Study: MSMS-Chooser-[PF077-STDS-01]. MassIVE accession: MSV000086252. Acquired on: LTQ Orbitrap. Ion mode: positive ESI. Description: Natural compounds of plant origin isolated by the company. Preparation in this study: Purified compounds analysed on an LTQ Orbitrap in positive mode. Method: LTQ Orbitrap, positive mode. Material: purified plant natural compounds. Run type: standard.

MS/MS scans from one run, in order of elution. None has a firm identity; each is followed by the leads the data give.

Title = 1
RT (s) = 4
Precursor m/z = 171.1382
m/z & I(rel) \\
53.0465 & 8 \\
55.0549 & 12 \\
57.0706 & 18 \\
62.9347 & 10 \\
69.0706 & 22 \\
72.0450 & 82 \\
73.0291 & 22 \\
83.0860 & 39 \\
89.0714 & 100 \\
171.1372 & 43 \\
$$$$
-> C10H19O2+; most likely C10H18O2 as [M+H]+. No structure assigned.

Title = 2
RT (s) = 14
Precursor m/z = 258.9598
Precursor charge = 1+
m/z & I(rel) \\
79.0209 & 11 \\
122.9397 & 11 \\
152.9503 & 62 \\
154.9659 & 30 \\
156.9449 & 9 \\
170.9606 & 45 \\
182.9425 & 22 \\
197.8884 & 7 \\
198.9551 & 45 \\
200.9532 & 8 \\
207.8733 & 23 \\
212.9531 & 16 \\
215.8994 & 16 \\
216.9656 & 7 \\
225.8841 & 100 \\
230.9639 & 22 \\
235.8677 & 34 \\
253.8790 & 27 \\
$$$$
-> Reads as inorganic or metal-containing ion. This scan alone may not settle the call.

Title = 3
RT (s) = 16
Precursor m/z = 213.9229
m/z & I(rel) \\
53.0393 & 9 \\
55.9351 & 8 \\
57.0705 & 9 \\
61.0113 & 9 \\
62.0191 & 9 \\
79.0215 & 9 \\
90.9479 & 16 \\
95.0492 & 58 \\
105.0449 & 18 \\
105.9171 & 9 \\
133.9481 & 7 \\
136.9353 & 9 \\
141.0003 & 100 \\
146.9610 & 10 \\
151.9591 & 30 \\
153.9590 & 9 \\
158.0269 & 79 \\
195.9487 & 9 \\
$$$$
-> No annotation.

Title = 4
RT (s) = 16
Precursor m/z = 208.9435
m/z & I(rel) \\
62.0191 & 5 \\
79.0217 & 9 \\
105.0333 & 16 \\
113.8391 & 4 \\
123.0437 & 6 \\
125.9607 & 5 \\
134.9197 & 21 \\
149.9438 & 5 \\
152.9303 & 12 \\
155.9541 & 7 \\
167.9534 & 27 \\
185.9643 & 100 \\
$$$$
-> Reads as inorganic or metal-containing ion.

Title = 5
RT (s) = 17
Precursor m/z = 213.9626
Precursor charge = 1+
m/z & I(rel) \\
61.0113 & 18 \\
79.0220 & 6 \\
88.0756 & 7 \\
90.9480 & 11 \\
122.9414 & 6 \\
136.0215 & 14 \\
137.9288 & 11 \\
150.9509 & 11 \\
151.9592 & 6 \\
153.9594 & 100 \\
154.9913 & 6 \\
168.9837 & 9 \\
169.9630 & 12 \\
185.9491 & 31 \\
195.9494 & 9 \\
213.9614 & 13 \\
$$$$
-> Reads as inorganic or metal-containing ion.

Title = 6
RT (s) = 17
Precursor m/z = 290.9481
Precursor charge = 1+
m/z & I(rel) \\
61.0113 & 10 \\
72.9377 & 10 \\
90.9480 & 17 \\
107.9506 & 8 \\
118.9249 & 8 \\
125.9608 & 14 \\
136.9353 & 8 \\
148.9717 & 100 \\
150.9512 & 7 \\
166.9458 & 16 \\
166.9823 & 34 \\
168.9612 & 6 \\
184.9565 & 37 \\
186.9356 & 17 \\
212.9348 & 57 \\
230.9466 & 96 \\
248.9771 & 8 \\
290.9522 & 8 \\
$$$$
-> Reads as inorganic or metal-containing ion.

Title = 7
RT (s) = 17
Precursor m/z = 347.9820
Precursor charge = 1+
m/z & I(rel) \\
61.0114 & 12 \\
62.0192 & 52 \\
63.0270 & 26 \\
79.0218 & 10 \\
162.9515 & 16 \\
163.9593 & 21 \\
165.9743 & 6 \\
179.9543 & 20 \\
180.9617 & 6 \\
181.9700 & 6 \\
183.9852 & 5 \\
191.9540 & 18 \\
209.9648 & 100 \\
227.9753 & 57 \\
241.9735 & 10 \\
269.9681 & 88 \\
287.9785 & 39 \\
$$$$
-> Reads as inorganic or metal-containing ion.

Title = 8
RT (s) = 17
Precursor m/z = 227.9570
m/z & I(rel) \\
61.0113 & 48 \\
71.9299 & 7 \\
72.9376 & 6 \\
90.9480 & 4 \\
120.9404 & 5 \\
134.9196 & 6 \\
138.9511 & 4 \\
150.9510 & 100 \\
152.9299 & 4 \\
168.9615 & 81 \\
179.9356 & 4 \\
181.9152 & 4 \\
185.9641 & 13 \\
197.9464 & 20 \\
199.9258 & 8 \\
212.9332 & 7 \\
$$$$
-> Reads as inorganic or metal-containing ion.

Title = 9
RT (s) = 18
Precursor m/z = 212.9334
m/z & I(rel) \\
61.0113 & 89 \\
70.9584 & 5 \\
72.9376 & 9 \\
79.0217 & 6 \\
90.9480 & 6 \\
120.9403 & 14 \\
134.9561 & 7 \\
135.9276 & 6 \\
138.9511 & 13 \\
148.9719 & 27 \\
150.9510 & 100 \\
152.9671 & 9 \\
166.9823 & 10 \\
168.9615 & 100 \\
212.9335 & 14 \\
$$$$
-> Reads as inorganic or metal-containing ion.

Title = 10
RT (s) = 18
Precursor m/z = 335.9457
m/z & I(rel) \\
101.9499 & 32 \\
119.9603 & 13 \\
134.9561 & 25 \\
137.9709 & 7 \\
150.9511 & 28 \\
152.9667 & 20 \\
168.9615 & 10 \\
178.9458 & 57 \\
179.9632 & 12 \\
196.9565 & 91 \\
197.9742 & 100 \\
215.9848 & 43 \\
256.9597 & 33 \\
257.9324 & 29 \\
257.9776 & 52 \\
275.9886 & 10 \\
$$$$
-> Reads as inorganic or metal-containing ion.

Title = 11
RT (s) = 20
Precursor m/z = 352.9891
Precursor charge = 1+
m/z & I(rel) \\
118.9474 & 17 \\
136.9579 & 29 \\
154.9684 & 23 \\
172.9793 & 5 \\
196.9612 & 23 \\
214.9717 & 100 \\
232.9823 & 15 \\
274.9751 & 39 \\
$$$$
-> Reads as inorganic or metal-containing ion.

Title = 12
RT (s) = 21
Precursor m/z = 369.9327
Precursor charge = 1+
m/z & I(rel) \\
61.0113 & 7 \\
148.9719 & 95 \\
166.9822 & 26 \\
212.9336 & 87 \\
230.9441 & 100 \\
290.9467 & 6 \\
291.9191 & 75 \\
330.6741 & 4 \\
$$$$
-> Reads as inorganic or metal-containing ion.

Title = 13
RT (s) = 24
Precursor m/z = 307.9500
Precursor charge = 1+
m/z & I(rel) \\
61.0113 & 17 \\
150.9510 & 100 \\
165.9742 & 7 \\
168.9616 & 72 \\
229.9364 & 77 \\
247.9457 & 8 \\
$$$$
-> Reads as inorganic or metal-containing ion.

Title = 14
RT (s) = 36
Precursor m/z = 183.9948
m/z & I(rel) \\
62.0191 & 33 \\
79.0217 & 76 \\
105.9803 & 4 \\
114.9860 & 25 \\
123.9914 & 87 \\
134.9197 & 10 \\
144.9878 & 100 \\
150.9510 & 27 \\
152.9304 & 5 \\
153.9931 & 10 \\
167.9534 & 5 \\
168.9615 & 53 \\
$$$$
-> Reads as inorganic or metal-containing ion.

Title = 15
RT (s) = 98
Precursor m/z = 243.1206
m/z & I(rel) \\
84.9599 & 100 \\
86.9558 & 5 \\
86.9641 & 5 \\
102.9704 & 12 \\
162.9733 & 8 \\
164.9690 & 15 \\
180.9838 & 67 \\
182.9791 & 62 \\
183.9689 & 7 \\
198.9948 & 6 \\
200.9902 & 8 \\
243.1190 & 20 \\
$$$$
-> Reads as inorganic or metal-containing ion.

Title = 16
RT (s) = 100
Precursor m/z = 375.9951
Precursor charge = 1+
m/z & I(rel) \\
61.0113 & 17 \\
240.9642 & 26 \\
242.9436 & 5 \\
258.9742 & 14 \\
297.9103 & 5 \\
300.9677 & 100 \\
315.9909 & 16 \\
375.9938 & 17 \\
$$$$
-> Reads as inorganic or metal-containing ion.

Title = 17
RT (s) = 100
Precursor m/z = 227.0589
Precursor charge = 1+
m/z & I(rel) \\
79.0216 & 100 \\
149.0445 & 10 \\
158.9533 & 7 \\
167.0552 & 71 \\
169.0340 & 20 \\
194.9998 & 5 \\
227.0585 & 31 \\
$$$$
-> Ranked ion formulas (unconfirmed): C7H15O6S+ 0.42.

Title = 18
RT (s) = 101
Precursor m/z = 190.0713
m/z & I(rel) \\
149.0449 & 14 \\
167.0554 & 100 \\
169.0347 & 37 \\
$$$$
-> Reads as siloxane background ion.

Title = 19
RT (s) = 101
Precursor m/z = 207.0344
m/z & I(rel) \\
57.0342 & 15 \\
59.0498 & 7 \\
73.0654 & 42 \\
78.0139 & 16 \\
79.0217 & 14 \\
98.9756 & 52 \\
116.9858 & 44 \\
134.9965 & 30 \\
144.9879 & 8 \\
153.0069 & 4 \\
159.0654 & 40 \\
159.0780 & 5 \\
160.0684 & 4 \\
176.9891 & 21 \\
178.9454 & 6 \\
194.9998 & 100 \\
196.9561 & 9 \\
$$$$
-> Reads as metal adduct ion.

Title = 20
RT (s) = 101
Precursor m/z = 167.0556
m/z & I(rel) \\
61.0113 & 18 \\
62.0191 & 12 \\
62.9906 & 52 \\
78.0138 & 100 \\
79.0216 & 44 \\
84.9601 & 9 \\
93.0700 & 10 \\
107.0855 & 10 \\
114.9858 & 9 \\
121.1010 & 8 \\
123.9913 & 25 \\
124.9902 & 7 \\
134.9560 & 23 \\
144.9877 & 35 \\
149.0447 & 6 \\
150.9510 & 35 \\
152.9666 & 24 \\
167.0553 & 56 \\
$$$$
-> Ion formula probably C6H7N4O2+. This spectrum alone may not be enough to confirm it. Some main peaks are unassigned, so the spectrum may be mixed.

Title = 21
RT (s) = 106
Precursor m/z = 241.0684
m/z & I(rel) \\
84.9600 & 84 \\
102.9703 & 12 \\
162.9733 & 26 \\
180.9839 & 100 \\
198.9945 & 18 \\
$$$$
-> Reads as inorganic or metal-containing ion.

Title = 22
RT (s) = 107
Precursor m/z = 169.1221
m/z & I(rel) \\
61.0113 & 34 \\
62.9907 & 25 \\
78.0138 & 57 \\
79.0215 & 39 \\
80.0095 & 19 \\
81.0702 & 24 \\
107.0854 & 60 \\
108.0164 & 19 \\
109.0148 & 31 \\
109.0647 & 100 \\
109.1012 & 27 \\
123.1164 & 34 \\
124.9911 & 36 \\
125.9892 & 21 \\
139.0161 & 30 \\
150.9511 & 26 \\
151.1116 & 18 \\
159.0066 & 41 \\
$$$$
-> C10H17O2+; most likely C10H16O2 as [M+H]+. No structure assigned. Some main peaks are unassigned, so the spectrum may be mixed.

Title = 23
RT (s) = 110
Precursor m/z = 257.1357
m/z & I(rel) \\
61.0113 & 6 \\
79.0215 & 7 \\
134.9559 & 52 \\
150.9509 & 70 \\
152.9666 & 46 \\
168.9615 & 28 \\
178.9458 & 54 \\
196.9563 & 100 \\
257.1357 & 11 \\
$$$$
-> Reads as inorganic or metal-containing ion.

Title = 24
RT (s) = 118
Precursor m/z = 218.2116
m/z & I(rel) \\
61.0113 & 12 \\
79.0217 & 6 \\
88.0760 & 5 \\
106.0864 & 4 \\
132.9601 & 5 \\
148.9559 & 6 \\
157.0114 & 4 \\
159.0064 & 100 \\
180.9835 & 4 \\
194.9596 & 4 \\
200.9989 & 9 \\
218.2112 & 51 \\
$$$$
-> Ion formula C12H28NO2+; adduct and structure open. Some main peaks are unassigned, so the spectrum may be mixed.

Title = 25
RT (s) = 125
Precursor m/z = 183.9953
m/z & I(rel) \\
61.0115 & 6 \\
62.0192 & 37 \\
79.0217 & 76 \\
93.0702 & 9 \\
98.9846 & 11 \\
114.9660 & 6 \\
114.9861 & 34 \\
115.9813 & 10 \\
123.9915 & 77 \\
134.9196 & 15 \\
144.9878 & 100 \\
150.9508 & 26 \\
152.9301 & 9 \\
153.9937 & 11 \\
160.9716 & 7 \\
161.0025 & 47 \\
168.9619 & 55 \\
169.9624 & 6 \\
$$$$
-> Reads as inorganic or metal-containing ion.
